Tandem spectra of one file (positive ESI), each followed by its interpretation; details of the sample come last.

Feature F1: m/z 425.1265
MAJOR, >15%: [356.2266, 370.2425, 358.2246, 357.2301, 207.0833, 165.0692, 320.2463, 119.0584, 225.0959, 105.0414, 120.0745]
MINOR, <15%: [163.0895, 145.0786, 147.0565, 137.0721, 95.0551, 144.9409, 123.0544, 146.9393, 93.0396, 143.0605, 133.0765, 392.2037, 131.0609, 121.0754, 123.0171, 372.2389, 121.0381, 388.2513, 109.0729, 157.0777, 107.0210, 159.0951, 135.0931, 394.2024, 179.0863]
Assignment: Small ions: 143.0605 C9H7N2+, 133.0765 C8H9N2+, 131.0609 C8H7N2+. RT 2.9 min.

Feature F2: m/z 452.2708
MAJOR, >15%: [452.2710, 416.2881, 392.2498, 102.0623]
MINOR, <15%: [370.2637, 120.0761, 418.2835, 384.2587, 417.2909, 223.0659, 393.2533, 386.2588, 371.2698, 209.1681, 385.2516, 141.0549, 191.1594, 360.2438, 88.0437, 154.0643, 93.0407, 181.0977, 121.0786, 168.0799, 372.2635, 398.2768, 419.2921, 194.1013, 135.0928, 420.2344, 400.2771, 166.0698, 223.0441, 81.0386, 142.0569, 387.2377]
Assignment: Neutral losses: H2S to 418.2835, C2H4O2 to 392.2498. Small ions: 141.0549 C7H9O3+. RT 3.2 min.

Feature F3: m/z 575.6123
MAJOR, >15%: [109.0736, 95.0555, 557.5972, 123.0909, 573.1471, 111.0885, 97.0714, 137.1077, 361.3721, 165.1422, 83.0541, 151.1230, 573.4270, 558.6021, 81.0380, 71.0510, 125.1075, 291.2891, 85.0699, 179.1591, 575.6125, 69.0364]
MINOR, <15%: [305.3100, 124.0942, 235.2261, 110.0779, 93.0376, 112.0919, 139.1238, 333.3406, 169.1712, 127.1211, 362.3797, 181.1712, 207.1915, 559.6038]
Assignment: Small ions: 151.1230 C9H15N2+, 137.1077 C8H13N2+, 125.1075 C7H13N2+. RT 6.0 min.

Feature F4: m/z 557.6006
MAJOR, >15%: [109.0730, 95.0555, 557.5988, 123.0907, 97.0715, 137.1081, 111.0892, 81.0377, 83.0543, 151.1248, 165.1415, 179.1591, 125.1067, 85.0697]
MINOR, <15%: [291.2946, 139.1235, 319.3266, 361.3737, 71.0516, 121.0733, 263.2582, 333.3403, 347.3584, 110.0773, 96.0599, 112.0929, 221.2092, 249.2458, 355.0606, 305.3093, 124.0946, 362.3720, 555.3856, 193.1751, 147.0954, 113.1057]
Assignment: Small ions: 139.1235 C8H15N2+, 125.1067 C7H13N2+. RT 6.0 min.

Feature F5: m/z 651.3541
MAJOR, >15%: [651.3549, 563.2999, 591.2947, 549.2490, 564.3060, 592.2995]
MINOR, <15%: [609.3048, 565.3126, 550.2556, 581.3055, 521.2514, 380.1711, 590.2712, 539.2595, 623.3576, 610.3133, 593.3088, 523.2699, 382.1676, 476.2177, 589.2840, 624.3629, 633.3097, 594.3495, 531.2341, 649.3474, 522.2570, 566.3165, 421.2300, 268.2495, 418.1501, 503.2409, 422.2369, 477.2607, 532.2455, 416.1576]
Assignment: Neutral losses: CO to 623.3576, C3H6 to 609.3048. RT 6.6 min.

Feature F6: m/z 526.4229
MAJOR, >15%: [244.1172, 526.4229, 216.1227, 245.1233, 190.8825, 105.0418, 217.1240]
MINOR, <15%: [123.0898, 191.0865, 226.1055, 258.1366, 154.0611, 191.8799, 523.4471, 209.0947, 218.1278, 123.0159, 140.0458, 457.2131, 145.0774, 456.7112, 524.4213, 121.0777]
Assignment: Small ions: 154.0611 C6H8N3O2+, 140.0458 C5H6N3O2+. RT 7.0 min.

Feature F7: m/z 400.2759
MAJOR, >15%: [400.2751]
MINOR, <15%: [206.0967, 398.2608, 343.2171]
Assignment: Ion formula probably C27H34N3+. RT 8.1 min.
Peaks:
- m/z 400.2751 C27H34N3+ (precursor)
- m/z 343.2171 C24H27N2+
- m/z 206.0967 C15H12N+
Possible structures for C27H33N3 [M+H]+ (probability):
- 1,4,7-tribenzyl-1,4,7-triazonane, c1ccc(CN2CCN(Cc3ccccc3)CCN(Cc3ccccc3)CC2)cc1 0.14
- something else 0.86

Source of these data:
Sample origin: Moorena bouillonii
Acquired on: impact HD
Run details: latitude and longitude as deposited: 14.33 S, 170.80 W; shrimp association: shrimp; material: cyanobacterial biomass; extract: dichloromethane-methanol (2:1); setting: American Samoa
Data set: Moorena bouillonii extracts
MassIVE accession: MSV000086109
